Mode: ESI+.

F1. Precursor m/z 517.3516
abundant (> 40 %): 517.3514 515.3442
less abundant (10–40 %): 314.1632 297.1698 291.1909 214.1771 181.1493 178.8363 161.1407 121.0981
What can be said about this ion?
Low-mass fragments fit 161.1407 C6H17N4O+. No formula scored well. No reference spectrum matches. RT 9.2 min.

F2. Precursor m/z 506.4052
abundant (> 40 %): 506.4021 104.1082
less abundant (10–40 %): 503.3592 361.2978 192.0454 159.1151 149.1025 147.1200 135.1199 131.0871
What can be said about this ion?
Low-mass fragments fit 104.1082 C5H14NO+. Possible markers: 104.1082 (choline). No formula scored well. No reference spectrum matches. RT 9.2 min.

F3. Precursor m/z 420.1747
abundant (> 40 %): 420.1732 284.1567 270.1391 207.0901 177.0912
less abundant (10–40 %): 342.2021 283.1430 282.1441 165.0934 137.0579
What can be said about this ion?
Ranked ion formulas (unconfirmed): C24H26N3O2S+ (95% of fragment height). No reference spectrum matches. RT 9.5 min.

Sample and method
Organisms in the study include: Homo sapiens, Rattus norvegicus
Acquired on: maXis
Preparation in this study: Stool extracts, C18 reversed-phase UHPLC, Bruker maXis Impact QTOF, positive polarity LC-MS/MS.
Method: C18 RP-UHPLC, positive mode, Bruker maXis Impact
Material: stool
Study: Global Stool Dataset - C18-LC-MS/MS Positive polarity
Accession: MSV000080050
